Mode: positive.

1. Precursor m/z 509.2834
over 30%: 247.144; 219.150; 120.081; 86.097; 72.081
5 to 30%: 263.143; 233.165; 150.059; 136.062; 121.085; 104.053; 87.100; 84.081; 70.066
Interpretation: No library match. No confident formula. By mass alone: 136.062 C5H6N5+, 120.081 C8H10N+, 86.097 C5H12N+, 84.081 C5H10N+, 72.081 C4H10N+, 70.066 C4H8N+. Commonly read as 120.081 (phenylalanine immonium), 70.066 (proline immonium), though other structures fit. It comes off at 2.9 min.

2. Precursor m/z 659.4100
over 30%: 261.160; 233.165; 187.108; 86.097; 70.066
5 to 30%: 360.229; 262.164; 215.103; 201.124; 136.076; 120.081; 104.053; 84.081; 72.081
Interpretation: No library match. No confident formula. By mass alone: 136.076 C8H10NO+, 120.081 C8H10N+, 86.097 C5H12N+, 84.081 C5H10N+, 72.081 C4H10N+, 70.066 C4H8N+. Commonly read as 120.081 (phenylalanine immonium), 86.097 (leucine or isoleucine immonium), 70.066 (proline immonium), though other structures fit. It comes off at 2.9 min.

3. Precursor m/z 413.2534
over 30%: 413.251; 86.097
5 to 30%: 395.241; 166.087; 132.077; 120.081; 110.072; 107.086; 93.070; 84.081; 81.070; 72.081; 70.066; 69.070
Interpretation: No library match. No confident formula. By mass alone: 120.081 C8H10N+, 110.072 C5H8N3+, 107.086 C8H11+, 93.070 C7H9+, 86.097 C5H12N+, 84.081 C5H10N+, 81.070 C6H9+, 72.081 C4H10N+, 70.066 C4H8N+, 69.070 C5H9+. Commonly read as 120.081 (phenylalanine immonium), 110.072 (histidine immonium), 86.097 (leucine or isoleucine immonium), though other structures fit. It comes off at 3.0 min.

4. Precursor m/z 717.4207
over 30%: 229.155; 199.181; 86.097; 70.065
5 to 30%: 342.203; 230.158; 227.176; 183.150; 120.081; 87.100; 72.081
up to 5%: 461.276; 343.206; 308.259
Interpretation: Likely formula C36H56N6O9 ([M+H]+, ion C36H57N6O9+). It comes off at 3.3 min.
Peak formulas, by exact mass: 342.203 C16H28N3O5+; 308.259 C19H34NO2+; 229.155 C11H21N2O3+; 227.176 C12H23N2O2+; 199.181 C11H23N2O+; 183.150 C10H19N2O+; 120.081 C8H10N+; 86.097 C5H12N+; 72.081 C4H10N+; 70.065 C4H8N+

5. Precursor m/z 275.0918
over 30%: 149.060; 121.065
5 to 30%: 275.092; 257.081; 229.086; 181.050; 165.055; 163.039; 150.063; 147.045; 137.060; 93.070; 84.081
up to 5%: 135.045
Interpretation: Tentatively 5'-Hydroxy-O-desmethylangolensin, CC(C(=O)c1cc(O)c(O)cc1O)c1ccc(O)cc1 or a related isomer (C15H14O5, [M+H]+). Class: Stilbenes. It comes off at 3.4 min.
Structure candidates for C15H14O5 [M+H]+, most likely first: 6'-Hydroxy-O-desmethylangolensin, CC(C(=O)c1c(O)cc(O)cc1O)c1ccc(O)cc1: 27%; 3'-Hydroxy-O-desmethylangolensin, CC(C(=O)c1ccc(O)c(O)c1O)c1ccc(O)cc1: 17%; 5'-Hydroxy-O-desmethylangolensin, CC(C(=O)c1cc(O)c(O)cc1O)c1ccc(O)cc1: 14%; 2,5-dihydroxy-4-[1-(4-hydroxyphenyl)ethyl]benzoic acid, CC(c1ccc(O)cc1)c1cc(O)c(C(=O)O)cc1O: 4%; other: 38%
Peak formulas, by exact mass: 275.092 C15H15O5+ (precursor); 257.081 C15H13O4+ (H2O lost); 229.086 C14H13O3+ (CH2O2 lost); 181.050 C9H9O4+ (C6H6O lost); 165.055 C9H9O3+; 163.039 C9H7O3+; 149.060 C9H9O2+; 147.045 C9H7O2+; 137.060 C8H9O2+; 135.045 C8H7O2+; 121.065 C8H9O+; 93.070 C7H9+

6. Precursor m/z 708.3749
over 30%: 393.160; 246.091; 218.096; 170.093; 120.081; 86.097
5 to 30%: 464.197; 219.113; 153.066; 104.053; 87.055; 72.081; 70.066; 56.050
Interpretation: Ion formula probably C33H54N7O8S+. Another ion of the same compound would help confirm this. It comes off at 3.4 min.
Peak formulas, by exact mass: 464.197 C21H30N5O5S+; 219.113 C12H15N2O2+; 170.093 C7H12N3O2+; 153.066 C7H9N2O2+; 120.081 C8H10N+; 104.053 C4H10NS+; 87.055 C3H7N2O+; 86.097 C5H12N+; 72.081 C4H10N+; 70.066 C4H8N+; 56.050 C3H6N+

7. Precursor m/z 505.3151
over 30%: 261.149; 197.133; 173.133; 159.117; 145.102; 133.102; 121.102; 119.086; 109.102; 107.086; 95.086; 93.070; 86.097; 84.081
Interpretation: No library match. No confident formula. By mass alone: 173.133 C13H17+, 159.117 C12H15+, 145.102 C11H13+, 133.102 C10H13+, 121.102 C9H13+, 119.086 C9H11+, 109.102 C8H13+, 107.086 C8H11+, 95.086 C7H11+, 93.070 C7H9+, 86.097 C5H12N+, 84.081 C5H10N+. Commonly read as 86.097 (leucine or isoleucine immonium), 84.081 (lysine or pipecolate immonium), though other structures fit. It comes off at 3.4 min.

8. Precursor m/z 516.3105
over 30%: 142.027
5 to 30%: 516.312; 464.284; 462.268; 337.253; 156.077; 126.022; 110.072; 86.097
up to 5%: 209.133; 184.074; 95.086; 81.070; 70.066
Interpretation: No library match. Candidate ion formulas, none certain: C25H46N3O6S+ (91% of fragment height). By mass alone: 156.077 C6H10N3O2+, 110.072 C5H8N3+, 86.097 C5H12N+. Commonly read as 110.072 (histidine immonium), though other structures fit. It comes off at 3.5 min.

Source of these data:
Sample origin: Mus musculus
MS platform: Q-Exactive
Material: feces
Genotype: Apoe knockout
Data set: ApoEKO IHC mousegut
